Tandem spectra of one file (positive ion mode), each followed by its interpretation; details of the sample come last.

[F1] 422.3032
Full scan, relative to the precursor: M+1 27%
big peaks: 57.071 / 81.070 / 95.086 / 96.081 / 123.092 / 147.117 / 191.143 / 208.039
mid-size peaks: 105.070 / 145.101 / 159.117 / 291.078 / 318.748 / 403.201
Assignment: Composition C23H45KNO3+; not identified further. This ion alone may not settle the call. Estimated probability 0.95. Elutes at 906 s. Collision energy 55.
Annotated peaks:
57.071 C4H9+
81.070 C6H9+
95.086 C7H11+
96.081 C6H10N+
105.070 C8H9+
145.101 C11H13+
147.117 C11H15+
159.117 C12H15+
191.143 C13H19O+

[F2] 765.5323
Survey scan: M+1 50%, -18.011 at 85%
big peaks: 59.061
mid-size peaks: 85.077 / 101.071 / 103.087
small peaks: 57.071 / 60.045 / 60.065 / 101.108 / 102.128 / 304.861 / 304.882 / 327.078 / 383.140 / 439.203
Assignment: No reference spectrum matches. No confident formula. Fragments with one fitting formula: 103.087 C4H11N2O+, 102.128 C6H16N+, 101.071 C4H9N2O+, 85.077 C4H9N2+. Elutes at 906 s. Collision energy 55.

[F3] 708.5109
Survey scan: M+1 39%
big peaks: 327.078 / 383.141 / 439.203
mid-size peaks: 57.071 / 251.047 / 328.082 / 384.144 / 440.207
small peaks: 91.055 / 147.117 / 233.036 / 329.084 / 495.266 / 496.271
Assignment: Tentative composition C44H71NO4P+. Elutes at 908 s. Collision energy 55.

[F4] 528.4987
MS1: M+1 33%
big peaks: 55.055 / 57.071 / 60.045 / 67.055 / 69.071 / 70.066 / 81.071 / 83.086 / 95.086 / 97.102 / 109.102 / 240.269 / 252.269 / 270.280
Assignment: Likely the lipid Cer 32:0;O3 (C32H65NO4, [M+H]+). Estimated probability 0.78. Elutes at 908 s. Collision energy 55.
Annotated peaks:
55.055 C4H7+
57.071 C4H9+
60.045 C2H6NO+
67.055 C5H7+
69.071 C5H9+
70.066 C4H8N+
81.071 C6H9+
83.086 C6H11+
95.086 C7H11+
97.102 C7H13+
109.102 C8H13+
240.269 C16H34N+
252.269 C17H34N+
270.280 C17H36NO+

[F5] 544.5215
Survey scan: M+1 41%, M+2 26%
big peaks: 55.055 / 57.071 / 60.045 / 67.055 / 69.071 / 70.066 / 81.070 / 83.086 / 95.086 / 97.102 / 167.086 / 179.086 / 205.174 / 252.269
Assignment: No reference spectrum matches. No confident formula. Fragments with one fitting formula: 97.102 C7H13+, 95.086 C7H11+, 83.086 C6H11+, 81.070 C6H9+, 70.066 C4H8N+, 69.071 C5H9+, 67.055 C5H7+. Possible markers: 70.066 (proline immonium). Elutes at 908 s. Collision energy 55.

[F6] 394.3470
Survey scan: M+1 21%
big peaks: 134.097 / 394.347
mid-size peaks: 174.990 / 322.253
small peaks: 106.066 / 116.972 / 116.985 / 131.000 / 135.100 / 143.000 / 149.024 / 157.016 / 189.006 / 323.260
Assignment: Tentatively DODPA, CC(C)(C)CC(C)(C)c1ccc(Nc2ccc(C(C)(C)CC(C)(C)C)cc2)cc1 (C28H43N, [M+H]+). Likely class: Benzene and substituted derivatives. Estimated probability 0.52. Elutes at 911 s. Collision energy 55.
Structure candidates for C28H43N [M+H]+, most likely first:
DODPA, CC(C)(C)CC(C)(C)c1ccc(Nc2ccc(C(C)(C)CC(C)(C)C)cc2)cc1 52%
CCC(C)CC(C)(C)c1ccc(Nc2ccc(C(C)(C)CC(C)(C)C)cc2)cc1 7%
other 41%
Annotated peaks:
134.097 C9H12N+
394.347 C28H44N+ (precursor)

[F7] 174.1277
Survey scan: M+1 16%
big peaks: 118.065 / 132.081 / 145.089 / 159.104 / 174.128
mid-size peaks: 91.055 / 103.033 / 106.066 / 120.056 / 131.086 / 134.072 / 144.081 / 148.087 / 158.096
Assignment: Tentatively 2,2,4-Trimethyl-1,2-dihydroquinoline, CC1=CC(C)(C)Nc2ccccc21 (C12H15N, [M+H]+). Estimated probability 0.58. Elutes at 913 s. Collision energy 55.
Structure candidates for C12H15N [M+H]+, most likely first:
2,2,4-Trimethyl-1,2-dihydroquinoline, CC1=CC(C)(C)Nc2ccccc21 58%
1,3,3-trimethyl-2-methylideneindole, C=C1N(C)c2ccccc2C1(C)C 4%
2-ethyl-6-methyl-3,4-dihydroquinoline, CCC1=Nc2ccc(C)cc2CC1 4%
other 34%
Annotated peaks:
91.055 C7H7+ loss of C5H9N
106.066 C7H8N+ loss of C5H8
118.065 C8H8N+ loss of C4H8
131.086 C10H11+ loss of C2H5N
132.081 C9H10N+ loss of C3H6
144.081 C10H10N+ loss of C2H6
145.089 C10H11N+•
158.096 C11H12N+ loss of CH4
159.104 C11H13N+•
174.128 C12H16N+ (precursor)

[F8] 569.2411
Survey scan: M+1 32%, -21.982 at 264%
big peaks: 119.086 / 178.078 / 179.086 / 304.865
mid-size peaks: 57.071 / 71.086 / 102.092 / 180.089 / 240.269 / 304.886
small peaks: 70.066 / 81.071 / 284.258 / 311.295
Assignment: C35H34N2NaO4+; most likely C35H34N2O4 as [M+Na]+. No structure assigned. This ion alone may not settle the call. Estimated probability 0.81. Elutes at 914 s. Collision energy 55.
Annotated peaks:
57.071 C4H9+
70.066 C4H8N+
71.086 C5H11+
81.071 C6H9+
102.092 C5H12NO+
119.086 C9H11+
178.078 C14H10+•
179.086 C14H11+

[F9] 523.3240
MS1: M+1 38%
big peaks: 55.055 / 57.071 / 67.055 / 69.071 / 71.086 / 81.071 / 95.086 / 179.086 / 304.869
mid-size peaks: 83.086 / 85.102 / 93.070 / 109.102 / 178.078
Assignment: C27H48NaO8+; most likely C27H48O8 as [M+Na]+. No structure assigned. This ion alone may not settle the call. Estimated probability 0.88. Elutes at 914 s. Collision energy 55.
Annotated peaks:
55.055 C4H7+
57.071 C4H9+
67.055 C5H7+
69.071 C5H9+
71.086 C5H11+
81.071 C6H9+
83.086 C6H11+
85.102 C6H13+
93.070 C7H9+
95.086 C7H11+
109.102 C8H13+
178.078 C14H10+•
179.086 C14H11+

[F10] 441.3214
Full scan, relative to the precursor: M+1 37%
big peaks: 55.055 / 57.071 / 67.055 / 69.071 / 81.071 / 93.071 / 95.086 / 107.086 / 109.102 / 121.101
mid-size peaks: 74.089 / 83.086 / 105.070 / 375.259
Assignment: C25H45O6+; most likely C25H44O6 as [M+H]+. No structure assigned. Estimated probability 0.81. Elutes at 915 s. Collision energy 55.
Annotated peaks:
55.055 C4H7+
57.071 C4H9+
67.055 C5H7+
69.071 C5H9+
81.071 C6H9+
83.086 C6H11+
93.071 C7H9+
95.086 C7H11+
105.070 C8H9+
107.086 C8H11+
109.102 C8H13+
121.101 C9H13+

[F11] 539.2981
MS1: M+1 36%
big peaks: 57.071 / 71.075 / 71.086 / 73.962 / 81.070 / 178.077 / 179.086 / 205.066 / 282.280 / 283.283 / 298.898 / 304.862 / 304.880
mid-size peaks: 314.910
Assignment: Composition C27H48KO8+; not identified further. This ion alone may not settle the call. Some main peaks are unassigned, so the spectrum may be mixed. Elutes at 915 s. Collision energy 55.

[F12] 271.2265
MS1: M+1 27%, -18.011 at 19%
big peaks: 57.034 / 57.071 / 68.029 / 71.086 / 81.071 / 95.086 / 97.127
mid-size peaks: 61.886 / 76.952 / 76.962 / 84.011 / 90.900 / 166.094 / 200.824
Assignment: Tentative composition C16H31O3+. Some main peaks are unassigned, so the spectrum may be mixed. Elutes at 915 s. Collision energy 55.

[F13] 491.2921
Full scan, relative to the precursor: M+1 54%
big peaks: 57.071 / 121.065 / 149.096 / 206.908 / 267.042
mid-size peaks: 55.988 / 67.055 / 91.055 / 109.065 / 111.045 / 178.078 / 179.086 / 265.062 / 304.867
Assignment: C28H44O5P+; most likely C28H43O5P as [M+H]+. No structure assigned. Estimated probability 0.89. Elutes at 916 s. Collision energy 55.
Annotated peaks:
57.071 C4H9+
67.055 C5H7+
91.055 C7H7+
109.065 C7H9O+
111.045 C6H7O2+
121.065 C8H9O+
149.096 C10H13O+
178.078 C14H10+•
179.086 C14H11+

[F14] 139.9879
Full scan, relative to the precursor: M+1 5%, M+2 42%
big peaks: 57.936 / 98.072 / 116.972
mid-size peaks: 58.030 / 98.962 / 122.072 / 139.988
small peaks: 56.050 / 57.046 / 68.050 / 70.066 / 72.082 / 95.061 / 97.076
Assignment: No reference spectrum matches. No confident formula. Elutes at 916 s. Collision energy 55.

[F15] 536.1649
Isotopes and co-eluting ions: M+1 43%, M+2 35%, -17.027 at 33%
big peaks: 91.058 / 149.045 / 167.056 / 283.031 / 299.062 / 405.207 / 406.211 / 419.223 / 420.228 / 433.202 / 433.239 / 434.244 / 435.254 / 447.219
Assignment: Reads as siloxane background ion. This scan alone may not settle the call. Estimated probability 0.93. Elutes at 917 s. Collision energy 55.

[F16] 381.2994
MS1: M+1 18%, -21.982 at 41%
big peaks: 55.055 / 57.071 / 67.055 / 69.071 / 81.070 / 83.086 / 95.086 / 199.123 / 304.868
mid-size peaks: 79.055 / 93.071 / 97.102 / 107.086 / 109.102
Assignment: Composition C23H41O4+; not identified further. Likely class: Glycerolipids. This scan alone may not settle the call. Estimated probability 0.97. Elutes at 917 s. Collision energy 55.
Annotated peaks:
55.055 C4H7+
57.071 C4H9+
67.055 C5H7+
69.071 C5H9+
79.055 C6H7+
81.070 C6H9+
83.086 C6H11+
93.071 C7H9+
95.086 C7H11+
97.102 C7H13+
107.086 C8H11+
109.102 C8H13+

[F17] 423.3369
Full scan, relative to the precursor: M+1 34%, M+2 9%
big peaks: 96.081 / 123.092 / 423.337
mid-size peaks: 105.070 / 107.086 / 121.101 / 124.112 / 133.101 / 145.101 / 147.117 / 157.101 / 159.117 / 253.195
small peaks: 95.086
Assignment: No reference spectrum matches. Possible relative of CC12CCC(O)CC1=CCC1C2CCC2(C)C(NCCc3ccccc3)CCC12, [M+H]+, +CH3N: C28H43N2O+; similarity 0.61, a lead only. Formula candidates: C28H43N2O+, score 0.80. Top candidate: [M+H]+ of C28H42N2O. Under C28H43N2O+: main product ions: 253.195 C19H25+, 159.117 C12H15+, 157.101 C12H13+, 147.117 C11H15+, 145.101 C11H13+, 133.101 C10H13+, 124.112 C8H14N+, 123.092 C7H11N2+, 121.101 C9H13+, 107.086 C8H11+, 105.070 C8H9+, 96.081 C6H10N+, 95.086 C7H11+. Elutes at 918 s. Collision energy 55.

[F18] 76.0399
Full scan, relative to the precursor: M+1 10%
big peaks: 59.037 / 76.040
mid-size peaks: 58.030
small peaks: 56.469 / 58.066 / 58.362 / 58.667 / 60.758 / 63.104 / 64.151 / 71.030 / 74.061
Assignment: Tentative composition C2H6NO2+. Estimated probability 0.67. Elutes at 918 s. Collision energy 55.
Structure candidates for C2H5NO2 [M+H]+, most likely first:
N,N-dihydroxyethenamine, C=CN(O)O 11%
Glycine, NCC(=O)O 8%
Nitroethane, CC[N+](=O)[O-] 6%
2-hydroxyacetamide, NC(=O)CO 5%
Acetohydroxamic acid, CC(=O)NO 4%
other 66%
Annotated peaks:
58.030 C2H4NO+ loss of H2O
76.040 C2H6NO2+ (precursor)

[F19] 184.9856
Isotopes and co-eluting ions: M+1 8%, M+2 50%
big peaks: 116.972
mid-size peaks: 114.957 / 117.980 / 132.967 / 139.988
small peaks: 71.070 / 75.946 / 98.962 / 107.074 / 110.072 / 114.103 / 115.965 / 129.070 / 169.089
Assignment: Reads as inorganic or metal-containing ion. Estimated probability 0.80. Elutes at 919 s. Collision energy 55.

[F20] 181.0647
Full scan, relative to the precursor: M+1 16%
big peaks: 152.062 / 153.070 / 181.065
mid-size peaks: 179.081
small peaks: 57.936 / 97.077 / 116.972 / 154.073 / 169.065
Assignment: Tentative composition C13H9O+. The call may need more than this one scan. Estimated probability 0.81. Elutes at 919 s. Collision energy 55.
Structure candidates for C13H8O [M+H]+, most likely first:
Fluorenone, O=C1c2ccccc2-c2ccccc21 35%
Phenalen-1-one, O=C1C=Cc2cccc3cccc1c23 6%
other 59%
Annotated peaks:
152.062 C12H8+•
153.070 C12H9+ loss of CO
181.065 C13H9O+ (precursor)

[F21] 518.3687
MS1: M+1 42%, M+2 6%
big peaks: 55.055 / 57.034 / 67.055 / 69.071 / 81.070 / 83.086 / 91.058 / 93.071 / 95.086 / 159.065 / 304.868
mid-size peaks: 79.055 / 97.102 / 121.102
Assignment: Tentatively 2,3-diacetyloxypropyl 9-acetyloxyoctadecanoate, CCCCCCCCCC(CCCCCCCC(=O)OCC(COC(C)=O)OC(C)=O)OC(C)=O or a related isomer (C27H48O8, [M+NH4]+). Estimated probability 0.51. Elutes at 923 s. Collision energy 55.
Structure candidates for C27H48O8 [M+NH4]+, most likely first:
2,3-diacetyloxypropyl 12-acetyloxyoctadecanoate, CCCCCCC(CCCCCCCCCCC(=O)OCC(COC(C)=O)OC(C)=O)OC(C)=O 11%
2,3-diacetyloxypropyl 9-acetyloxyoctadecanoate, CCCCCCCCCC(CCCCCCCC(=O)OCC(COC(C)=O)OC(C)=O)OC(C)=O 9%
other 80%
Annotated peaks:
55.055 C4H7+
57.034 C3H5O+
67.055 C5H7+
69.071 C5H9+
79.055 C6H7+
81.070 C6H9+
83.086 C6H11+
93.071 C7H9+
95.086 C7H11+
97.102 C7H13+
121.102 C9H13+
159.065 C7H11O4+

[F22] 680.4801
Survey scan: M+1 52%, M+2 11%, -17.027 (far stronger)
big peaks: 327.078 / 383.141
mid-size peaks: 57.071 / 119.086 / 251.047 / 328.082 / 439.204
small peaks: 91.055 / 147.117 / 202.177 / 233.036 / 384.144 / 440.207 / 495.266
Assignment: C42H67NO4P+; most likely C42H63O4P as [M+NH4]+. No structure assigned. Elutes at 924 s. Collision energy 55.

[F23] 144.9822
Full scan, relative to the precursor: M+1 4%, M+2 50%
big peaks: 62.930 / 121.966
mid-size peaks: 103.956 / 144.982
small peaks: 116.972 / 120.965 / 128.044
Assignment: Reads as inorganic or metal-containing ion. Estimated probability 0.80. Elutes at 925 s. Collision energy 55.

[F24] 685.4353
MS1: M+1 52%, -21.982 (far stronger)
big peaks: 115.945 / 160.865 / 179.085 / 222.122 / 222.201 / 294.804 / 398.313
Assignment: Composition C42H63NaO4P+; not identified further. This ion alone may not settle the call. Some main peaks are unassigned, so the spectrum may be mixed. Elutes at 926 s. Collision energy 55.

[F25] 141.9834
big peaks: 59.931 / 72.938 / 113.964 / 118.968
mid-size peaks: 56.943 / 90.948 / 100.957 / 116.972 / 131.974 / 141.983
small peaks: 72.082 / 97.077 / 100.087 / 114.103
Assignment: Reads as inorganic or metal-containing ion. Estimated probability 0.80. Elutes at 926 s. Collision energy 55.

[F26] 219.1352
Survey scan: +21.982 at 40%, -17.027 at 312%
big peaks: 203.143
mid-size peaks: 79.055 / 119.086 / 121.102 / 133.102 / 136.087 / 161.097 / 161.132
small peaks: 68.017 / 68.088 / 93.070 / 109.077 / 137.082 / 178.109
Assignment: Composition C10H15N6+; not identified further. This ion alone may not settle the call. Some main peaks are unassigned, so the spectrum may be mixed. Elutes at 929 s. Collision energy 55.

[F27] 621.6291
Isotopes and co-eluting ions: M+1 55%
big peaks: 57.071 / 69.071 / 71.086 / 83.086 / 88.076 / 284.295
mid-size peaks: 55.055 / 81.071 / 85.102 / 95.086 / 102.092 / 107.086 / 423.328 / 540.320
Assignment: C40H81N2O2+; most likely C40H80N2O2 as [M+H]+. No structure assigned. This scan alone may not settle the call. Estimated probability 0.71. Elutes at 929 s. Collision energy 55.
Structure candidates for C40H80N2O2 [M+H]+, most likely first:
N-[4-(octadecanoylamino)butyl]octadecanamide, CCCCCCCCCCCCCCCCCC(=O)NCCCCNC(=O)CCCCCCCCCCCCCCCCC 31%
other 69%
Annotated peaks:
55.055 C4H7+
57.071 C4H9+
69.071 C5H9+
71.086 C5H11+
81.071 C6H9+
83.086 C6H11+
85.102 C6H13+
88.076 C4H10NO+
95.086 C7H11+
102.092 C5H12NO+
107.086 C8H11+
284.295 C18H38NO+

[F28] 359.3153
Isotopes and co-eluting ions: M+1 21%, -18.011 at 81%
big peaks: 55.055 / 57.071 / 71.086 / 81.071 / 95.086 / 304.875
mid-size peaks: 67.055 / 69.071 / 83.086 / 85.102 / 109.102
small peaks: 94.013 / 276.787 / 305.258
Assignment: Likely the lipid MG 18:0 (C21H42O4, [M+H]+). Estimated probability 0.89. Elutes at 929 s. Collision energy 55.
Annotated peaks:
55.055 C4H7+
57.071 C4H9+
67.055 C5H7+
69.071 C5H9+
71.086 C5H11+
81.071 C6H9+
83.086 C6H11+
85.102 C6H13+
95.086 C7H11+
109.102 C8H13+

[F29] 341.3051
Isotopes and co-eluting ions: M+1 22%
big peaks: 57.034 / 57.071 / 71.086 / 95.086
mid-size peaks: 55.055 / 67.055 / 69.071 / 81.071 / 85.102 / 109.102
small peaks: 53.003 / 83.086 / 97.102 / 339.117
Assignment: Likely the lipid MG 18:0 (C21H42O4, [M+H-H2O]+). Estimated probability 0.80. Elutes at 930 s. Collision energy 55.
Annotated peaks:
53.003 C3HO+
55.055 C4H7+
57.034 C3H5O+
57.071 C4H9+
67.055 C5H7+
69.071 C5H9+
71.086 C5H11+
81.071 C6H9+
83.086 C6H11+
85.102 C6H13+
95.086 C7H11+
97.102 C7H13+
109.102 C8H13+

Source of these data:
Sample origin: Bacteroides thetaiotaomicron
Acquired on: Thermo Q-Exactive HF
Study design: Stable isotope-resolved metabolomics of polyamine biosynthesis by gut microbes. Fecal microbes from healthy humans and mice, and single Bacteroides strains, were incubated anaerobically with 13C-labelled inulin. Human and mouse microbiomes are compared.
Method: Fmoc-derivatization-LC-HRMS
Material: microbial cells
Treatment: 13C-labelled inulin tracer
Strain: ATCC 29148
Time: 24 h
Dataset: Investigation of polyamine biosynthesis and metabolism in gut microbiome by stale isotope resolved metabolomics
